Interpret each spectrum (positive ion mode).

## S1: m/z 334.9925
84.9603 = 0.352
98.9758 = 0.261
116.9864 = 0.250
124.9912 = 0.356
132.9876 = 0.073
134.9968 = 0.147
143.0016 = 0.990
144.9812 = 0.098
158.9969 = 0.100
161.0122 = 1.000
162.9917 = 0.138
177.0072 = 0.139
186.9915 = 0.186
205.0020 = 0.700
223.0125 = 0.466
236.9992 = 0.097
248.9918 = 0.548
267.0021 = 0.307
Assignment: Likely calcium adduct ion: CaC9H11O11+. Estimated probability 0.74. tR 53 s.

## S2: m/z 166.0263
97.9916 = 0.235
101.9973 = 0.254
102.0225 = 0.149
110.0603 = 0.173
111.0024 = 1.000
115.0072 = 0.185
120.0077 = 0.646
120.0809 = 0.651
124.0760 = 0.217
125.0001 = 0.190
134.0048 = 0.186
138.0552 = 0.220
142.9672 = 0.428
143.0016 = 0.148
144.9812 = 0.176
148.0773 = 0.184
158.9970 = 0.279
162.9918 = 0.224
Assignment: Unassigned. tR 54 s.

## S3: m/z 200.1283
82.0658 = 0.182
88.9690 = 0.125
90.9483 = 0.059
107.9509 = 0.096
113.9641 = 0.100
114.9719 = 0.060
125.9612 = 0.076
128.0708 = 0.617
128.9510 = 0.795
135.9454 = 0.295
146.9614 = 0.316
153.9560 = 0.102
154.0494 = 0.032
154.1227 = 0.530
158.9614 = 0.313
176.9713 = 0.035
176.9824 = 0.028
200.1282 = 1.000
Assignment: Ion formula probably C10H18NO3+. This ion alone may not settle the call. tR 57 s.

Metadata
Organism: Stachytarpheta cayennensis
MS platform: Q Exactive
Preparation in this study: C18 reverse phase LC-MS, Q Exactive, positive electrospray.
Latitude and longitude as deposited: 21.64 N, 158.06 W
Extract: methanol-water (4:1)
Method: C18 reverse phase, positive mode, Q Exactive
Material: plant
Data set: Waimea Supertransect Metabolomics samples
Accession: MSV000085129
